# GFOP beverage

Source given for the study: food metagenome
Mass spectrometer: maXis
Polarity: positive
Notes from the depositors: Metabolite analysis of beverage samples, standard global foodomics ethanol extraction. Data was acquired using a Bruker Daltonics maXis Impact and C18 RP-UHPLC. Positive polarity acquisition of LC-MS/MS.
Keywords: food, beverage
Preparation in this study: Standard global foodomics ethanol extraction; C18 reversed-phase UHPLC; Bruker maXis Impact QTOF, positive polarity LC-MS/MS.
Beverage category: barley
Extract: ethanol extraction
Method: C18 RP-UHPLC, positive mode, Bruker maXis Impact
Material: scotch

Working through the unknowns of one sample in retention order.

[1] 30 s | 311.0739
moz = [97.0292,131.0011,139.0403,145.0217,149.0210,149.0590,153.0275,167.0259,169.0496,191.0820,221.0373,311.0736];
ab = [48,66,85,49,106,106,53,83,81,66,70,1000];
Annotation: Ion formula probably C12H16NaO8+. This ion alone may not settle the call.

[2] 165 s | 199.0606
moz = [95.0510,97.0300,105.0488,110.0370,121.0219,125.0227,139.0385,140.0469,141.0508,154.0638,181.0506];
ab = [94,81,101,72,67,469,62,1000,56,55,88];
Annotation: [M+H]+ of C9H10O5, probably Syringic acid, COc1cc(C(=O)O)cc(OC)c1O. (p = 0.74).
Peaks:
125.0227 C6H5O3+ (C3H6O2 lost)
139.0385 C7H7O3+ (C2H4O2 lost)
140.0469 C7H8O3+•
181.0506 C9H9O4+ (H2O lost)
Structure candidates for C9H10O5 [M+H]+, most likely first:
Syringic acid, COc1cc(C(=O)O)cc(OC)c1O, p=0.74
none of these, p=0.26

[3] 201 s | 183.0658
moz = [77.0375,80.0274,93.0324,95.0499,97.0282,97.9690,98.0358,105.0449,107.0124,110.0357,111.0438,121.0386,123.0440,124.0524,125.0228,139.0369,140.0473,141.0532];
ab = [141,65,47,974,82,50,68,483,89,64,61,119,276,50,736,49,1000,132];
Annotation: Tentatively Syringaldehyde, COc1cc(C=O)cc(OC)c1O or a related isomer (C9H10O4, [M+H]+). Likely class: Phenols. (p = 0.62).
Peaks:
77.0375 C6H5+
93.0324 C6H5O+ (C3H6O3 lost)
95.0499 C6H7O+ (C3H4O3 lost)
97.0282 C5H5O2+ (C4H6O2 lost)
111.0438 C6H7O2+ (C3H4O2 lost)
123.0440 C7H7O2+ (C2H4O2 lost)
125.0228 C6H5O3+ (C3H6O lost)
140.0473 C7H8O3+•
Structure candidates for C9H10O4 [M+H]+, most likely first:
Syringaldehyde, COc1cc(C=O)cc(OC)c1O, p=0.38
none of these, p=0.62

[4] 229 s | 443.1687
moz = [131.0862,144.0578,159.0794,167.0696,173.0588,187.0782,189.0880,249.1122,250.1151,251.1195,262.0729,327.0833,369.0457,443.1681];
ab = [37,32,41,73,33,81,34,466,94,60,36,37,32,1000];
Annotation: Ion formula probably C22H28NaO8+. (p = 0.73).
Peaks:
131.0862 C10H11+
159.0794 C11H11O+
167.0696 C9H11O3+
173.0588 C11H9O2+
189.0880 C10H14NaO2+
249.1122 C14H17O4+
327.0833 C16H16NaO6+
443.1681 precursor

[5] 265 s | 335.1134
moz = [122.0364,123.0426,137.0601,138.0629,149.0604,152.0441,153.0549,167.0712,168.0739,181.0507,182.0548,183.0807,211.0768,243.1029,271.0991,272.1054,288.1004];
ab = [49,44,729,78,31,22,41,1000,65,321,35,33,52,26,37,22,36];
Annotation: Ranked ion formulas (unconfirmed): C18H15N4O3+, score 0.18.

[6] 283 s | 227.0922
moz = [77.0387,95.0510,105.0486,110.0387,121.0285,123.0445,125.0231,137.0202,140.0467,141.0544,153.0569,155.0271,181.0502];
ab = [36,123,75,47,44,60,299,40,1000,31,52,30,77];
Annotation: [M+H]+ of C11H14O5; best candidate, uncertain: ethyl 4-hydroxy-3,5-dimethoxybenzoate, CCOC(=O)c1cc(OC)c(O)c(OC)c1. (p = 0.67).
Peaks:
121.0285 C7H5O2+
123.0445 C7H7O2+
125.0231 C6H5O3+
140.0467 C7H8O3+•
181.0502 C9H9O4+ (C2H6O lost)
Structure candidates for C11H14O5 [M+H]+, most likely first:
ethyl 4-hydroxy-3,5-dimethoxybenzoate, CCOC(=O)c1cc(OC)c(O)c(OC)c1, p=0.67
COc1cc(C(=O)CCO)cc(OC)c1O, p=0.08
none of these, p=0.25

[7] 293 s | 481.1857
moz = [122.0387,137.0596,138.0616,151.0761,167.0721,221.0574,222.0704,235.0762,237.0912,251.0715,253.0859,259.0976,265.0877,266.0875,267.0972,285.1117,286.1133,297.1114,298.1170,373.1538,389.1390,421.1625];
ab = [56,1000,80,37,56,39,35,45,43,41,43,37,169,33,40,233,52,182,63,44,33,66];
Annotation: Likely formula C27H28O8 ([M+H]+, ion C27H29O8+). (p = 0.76).
Peaks:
137.0596 C8H9O2+
235.0762 C16H11O2+
237.0912 C16H13O2+
251.0715 C16H11O3+
253.0859 C16H13O3+
265.0877 C17H13O3+
285.1117 C17H17O4+
297.1114 C18H17O4+
421.1625 C25H25O6+ (C2H4O2 lost)

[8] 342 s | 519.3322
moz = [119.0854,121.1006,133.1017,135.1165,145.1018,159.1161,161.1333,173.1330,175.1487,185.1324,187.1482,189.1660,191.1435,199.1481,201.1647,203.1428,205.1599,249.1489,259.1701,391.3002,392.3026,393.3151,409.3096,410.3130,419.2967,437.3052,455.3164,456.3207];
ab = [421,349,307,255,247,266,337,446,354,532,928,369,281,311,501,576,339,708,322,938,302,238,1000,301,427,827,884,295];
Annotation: Tentatively CC1(C)CCC2(C(=O)O)CCC3(C)C(=CCC4C5(C)CC(O)C(O)C(C)(C(=O)O)C5CCC43C)C2C1O or a related isomer (C30H46O7, [M+H]+). (p = 0.68).
Peaks:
119.0854 C9H11+
121.1006 C9H13+
133.1017 C10H13+
135.1165 C10H15+
145.1018 C11H13+
159.1161 C12H15+
161.1333 C12H17+
173.1330 C13H17+
175.1487 C13H19+
185.1324 C14H17+
187.1482 C14H19+
191.1435 C13H19O+
199.1481 C15H19+
201.1647 C15H21+
203.1428 C14H19O+
205.1599 C14H21O+
249.1489 C15H21O3+
259.1701 C17H23O2+
391.3002 C28H39O+
393.3151 C28H41O+
409.3096 C28H41O2+
419.2967 C29H39O2+
437.3052 C29H41O3+ (CH6O4 lost)
455.3164 C29H43O4+ (CH2O2 + H2O lost)
Structure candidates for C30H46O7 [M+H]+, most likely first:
CC1(C)CCC2(C(=O)O)CCC3(C)C(=CCC4C5(C)CC(O)C(O)C(C)(C(=O)O)C5CCC43C)C2C1O, p=0.11
Corosin, CC1CCC2(C(=O)O)CCC3(C)C(=CCC4C5(C)CC(O)C(O)C(C)(C(=O)O)C5CCC43C)C2C1(C)O, p=0.04
none of these, p=0.85

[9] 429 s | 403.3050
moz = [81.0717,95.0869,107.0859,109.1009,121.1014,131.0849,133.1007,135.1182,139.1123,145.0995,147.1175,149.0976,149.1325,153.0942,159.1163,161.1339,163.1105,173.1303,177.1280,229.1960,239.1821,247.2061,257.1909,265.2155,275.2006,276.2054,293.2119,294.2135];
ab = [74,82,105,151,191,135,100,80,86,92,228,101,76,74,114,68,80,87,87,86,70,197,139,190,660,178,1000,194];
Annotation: Low-mass fragments fit 159.1163 C12H15+, 149.1325 C11H17+, 147.1175 C11H15+, 139.1123 C9H15O+, 133.1007 C10H13+, 121.1014 C9H13+, 109.1009 C8H13+, 107.0859 C8H11+.

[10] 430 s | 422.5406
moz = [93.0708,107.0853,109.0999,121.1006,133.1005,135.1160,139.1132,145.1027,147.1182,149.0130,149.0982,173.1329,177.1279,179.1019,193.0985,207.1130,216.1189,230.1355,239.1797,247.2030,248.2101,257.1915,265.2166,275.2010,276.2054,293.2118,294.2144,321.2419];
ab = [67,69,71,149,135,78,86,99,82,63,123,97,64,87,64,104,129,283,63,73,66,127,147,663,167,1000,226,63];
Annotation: Low-mass fragments fit 173.1329 C13H17+, 121.1006 C9H13+, 107.0853 C8H11+, 93.0708 C7H9+.

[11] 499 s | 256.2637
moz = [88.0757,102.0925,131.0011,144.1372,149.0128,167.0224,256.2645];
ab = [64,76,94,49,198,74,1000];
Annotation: Likely formula C16H33NO ([M+H]+, ion C16H34NO+).

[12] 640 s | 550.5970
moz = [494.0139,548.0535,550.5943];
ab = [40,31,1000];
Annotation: Ion formula probably C37H76NO+. A better scan would help confirm this.

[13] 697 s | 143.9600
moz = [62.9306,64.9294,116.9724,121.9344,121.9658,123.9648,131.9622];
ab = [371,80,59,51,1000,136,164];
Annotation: Likely inorganic or metal-containing ion. (p = 0.80)

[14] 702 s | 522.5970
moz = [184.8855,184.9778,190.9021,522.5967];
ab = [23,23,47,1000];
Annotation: The ion is C36H76N+.
